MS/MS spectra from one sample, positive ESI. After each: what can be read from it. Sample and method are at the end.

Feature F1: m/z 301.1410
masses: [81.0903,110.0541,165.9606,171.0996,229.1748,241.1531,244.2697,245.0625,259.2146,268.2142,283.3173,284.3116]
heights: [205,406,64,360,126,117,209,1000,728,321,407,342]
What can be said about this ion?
Best ion formula, uncertain: C16H22NaO4+. RT 1439 s.

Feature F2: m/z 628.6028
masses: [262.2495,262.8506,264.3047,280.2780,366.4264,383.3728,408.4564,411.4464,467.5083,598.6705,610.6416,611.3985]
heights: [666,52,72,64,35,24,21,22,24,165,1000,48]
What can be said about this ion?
Composition C42H78NO2+; not identified further. A better scan would help confirm this. Some main peaks are unassigned, so the spectrum may be mixed. RT 1434 s.

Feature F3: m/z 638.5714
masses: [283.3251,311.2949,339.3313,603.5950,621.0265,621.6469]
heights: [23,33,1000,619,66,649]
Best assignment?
Best ion formula, uncertain: C39H76NO5+. Some main peaks are unassigned, so the spectrum may be mixed. RT 1418 s.

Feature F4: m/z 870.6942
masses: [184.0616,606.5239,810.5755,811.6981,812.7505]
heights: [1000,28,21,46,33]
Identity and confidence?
A weak lead: PC 42:2, C50H97NO8P, [M]+. A better scan would help confirm this. Confidence 0.67. RT 1464 s.

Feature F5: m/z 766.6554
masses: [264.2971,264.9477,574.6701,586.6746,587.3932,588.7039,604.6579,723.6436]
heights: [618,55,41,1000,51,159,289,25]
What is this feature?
Composition C46H88NO7+; not identified further. A better scan would help confirm this. Some main peaks are unassigned, so the spectrum may be mixed. RT 1431 s.

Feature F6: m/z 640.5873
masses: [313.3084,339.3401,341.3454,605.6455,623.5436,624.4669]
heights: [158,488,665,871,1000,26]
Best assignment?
Best ion formula, uncertain: C39H78NO5+. Some main peaks are unassigned, so the spectrum may be mixed. RT 1473 s.

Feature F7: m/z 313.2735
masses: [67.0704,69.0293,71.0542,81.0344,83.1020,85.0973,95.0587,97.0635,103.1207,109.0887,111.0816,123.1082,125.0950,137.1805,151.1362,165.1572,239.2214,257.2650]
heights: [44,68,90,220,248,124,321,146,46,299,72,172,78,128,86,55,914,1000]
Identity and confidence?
Composition C19H37O3+; not identified further. A better scan would help confirm this. Some main peaks are unassigned, so the spectrum may be mixed. RT 1414 s.

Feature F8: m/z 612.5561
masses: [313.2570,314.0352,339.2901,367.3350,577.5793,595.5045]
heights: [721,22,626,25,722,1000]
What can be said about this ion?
Best ion formula, uncertain: C37H74NO5+. Some main peaks are unassigned, so the spectrum may be mixed. RT 1412 s.

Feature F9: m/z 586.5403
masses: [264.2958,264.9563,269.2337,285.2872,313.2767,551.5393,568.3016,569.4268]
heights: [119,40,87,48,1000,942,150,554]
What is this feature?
Best ion formula, uncertain: C35H72NO5+. A better scan would help confirm this. Some main peaks are unassigned, so the spectrum may be mixed. RT 1412 s.

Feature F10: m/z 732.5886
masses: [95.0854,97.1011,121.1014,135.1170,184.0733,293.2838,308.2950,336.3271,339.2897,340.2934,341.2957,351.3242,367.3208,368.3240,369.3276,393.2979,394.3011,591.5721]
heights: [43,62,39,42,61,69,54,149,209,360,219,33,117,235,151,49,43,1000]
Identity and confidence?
Neutral losses: C2H8NO4P to 591.5721. Fragments: 591.5721 C39H75O3+, 367.3208 C23H43O3+, 339.2897 C21H39O3+, 336.3271 C22H42NO+. Best ion formula, uncertain: C41H83NO7P+. Class: Glycerophospholipids. Confidence 0.81. RT 1404 s.

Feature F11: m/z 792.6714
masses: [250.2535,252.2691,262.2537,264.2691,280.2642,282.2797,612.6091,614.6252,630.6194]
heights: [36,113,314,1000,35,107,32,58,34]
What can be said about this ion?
Fragments: 264.2691 C18H34N+, 262.2537 C18H32N+, 252.2691 C17H34N+. Likely the lipid HexCer 42:2;O2 (C48H91NO8, [M+H-H2O]+). Confidence 0.80. RT 1435 s.

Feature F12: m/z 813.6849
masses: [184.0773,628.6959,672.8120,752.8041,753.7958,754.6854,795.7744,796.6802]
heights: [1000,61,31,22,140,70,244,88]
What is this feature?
Composition C47H94N2O6P+; not identified further. RT 1436 s.

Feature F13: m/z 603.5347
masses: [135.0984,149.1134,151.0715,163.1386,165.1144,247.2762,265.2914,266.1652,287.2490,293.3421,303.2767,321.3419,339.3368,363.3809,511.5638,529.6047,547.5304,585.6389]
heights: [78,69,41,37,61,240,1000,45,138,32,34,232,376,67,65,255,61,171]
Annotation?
Best ion formula, uncertain: C39H71O4+. RT 1420 s.

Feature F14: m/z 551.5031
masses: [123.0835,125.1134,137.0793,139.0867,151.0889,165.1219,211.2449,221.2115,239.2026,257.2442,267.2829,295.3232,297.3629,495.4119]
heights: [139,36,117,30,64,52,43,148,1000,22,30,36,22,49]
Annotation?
Best ion formula, uncertain: C35H67O4+. A better scan would help confirm this. RT 1410 s.

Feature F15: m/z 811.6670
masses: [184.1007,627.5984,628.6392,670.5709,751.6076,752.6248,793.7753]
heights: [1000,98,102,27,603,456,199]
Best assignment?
Best ion formula, uncertain: C47H92N2O6P+. A better scan would help confirm this. RT 1358 s.

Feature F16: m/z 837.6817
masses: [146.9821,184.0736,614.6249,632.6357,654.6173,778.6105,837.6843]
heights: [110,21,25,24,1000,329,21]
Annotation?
Neutral losses: C3H9N to 778.6105. Main product ions: 778.6105 C44H86NNaO6P+, 146.9821 C2H5NaO4P+. Likely the lipid SM 42:1;O2 (C47H95N2O6P, [M+Na]+). Confidence 0.83. RT 1475 s.

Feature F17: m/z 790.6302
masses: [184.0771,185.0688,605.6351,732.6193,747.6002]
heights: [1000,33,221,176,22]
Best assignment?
Composition C44H89NO8P+; not identified further. RT 1408 s.

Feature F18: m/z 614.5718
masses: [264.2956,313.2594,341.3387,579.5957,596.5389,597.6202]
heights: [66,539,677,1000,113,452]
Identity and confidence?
Best ion formula, uncertain: C37H76NO5+. A better scan would help confirm this. RT 1470 s.

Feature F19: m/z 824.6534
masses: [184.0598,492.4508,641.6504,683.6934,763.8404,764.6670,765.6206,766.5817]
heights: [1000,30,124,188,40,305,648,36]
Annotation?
Likely the lipid PC O-40:4 (C48H90NO7P, [M+H]+). A better scan would help confirm this. Confidence 0.85. RT 1384 s.

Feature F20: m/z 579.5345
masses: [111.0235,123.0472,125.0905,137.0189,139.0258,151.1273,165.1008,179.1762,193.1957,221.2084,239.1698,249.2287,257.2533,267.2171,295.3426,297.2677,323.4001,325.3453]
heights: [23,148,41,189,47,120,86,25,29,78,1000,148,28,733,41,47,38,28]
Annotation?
Composition C37H71O4+; not identified further. A better scan would help confirm this. RT 1474 s.

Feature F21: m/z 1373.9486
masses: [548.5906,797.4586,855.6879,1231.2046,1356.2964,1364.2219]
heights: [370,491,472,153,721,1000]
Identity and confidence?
Best ion formula, uncertain: C75H139O17P2+. This ion alone may not settle the call. Some main peaks are unassigned, so the spectrum may be mixed. RT 1473 s.

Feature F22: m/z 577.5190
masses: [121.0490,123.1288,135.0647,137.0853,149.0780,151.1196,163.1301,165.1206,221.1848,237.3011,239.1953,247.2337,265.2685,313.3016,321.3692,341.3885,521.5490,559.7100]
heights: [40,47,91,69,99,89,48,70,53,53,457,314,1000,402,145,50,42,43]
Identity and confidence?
Composition C37H69O4+; not identified further. A better scan would help confirm this. Some main peaks are unassigned, so the spectrum may be mixed. RT 1420 s.

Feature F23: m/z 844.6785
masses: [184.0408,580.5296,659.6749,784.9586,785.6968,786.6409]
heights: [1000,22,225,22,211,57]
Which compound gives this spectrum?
Best ion formula, uncertain: C48H95NO8P+. A better scan would help confirm this. RT 1465 s.

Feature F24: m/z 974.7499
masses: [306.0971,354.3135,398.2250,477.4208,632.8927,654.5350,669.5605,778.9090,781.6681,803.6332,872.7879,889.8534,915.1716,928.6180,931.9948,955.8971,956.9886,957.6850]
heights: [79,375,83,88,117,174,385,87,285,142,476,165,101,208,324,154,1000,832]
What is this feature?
Best ion formula, uncertain: C54H104NO13+. A better scan would help confirm this. RT 1458 s.

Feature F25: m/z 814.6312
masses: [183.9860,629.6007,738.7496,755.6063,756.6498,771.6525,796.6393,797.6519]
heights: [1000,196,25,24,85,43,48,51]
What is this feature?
Best ion formula, uncertain: C46H89NO8P+. RT 1377 s.

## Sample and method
Species: Homo sapiens
Instrument: LTQ Orbitrap Velos
Study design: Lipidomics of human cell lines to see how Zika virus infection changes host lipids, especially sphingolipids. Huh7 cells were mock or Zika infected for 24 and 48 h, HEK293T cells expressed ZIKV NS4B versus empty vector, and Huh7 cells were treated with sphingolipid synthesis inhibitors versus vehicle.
Sample metadata: strain: HEK293T cell line; material: cultured cells (lipid extract); method: positive ion mode lipidomics, LC-MS/MS; genotype: ZIKV NS4B expression
Data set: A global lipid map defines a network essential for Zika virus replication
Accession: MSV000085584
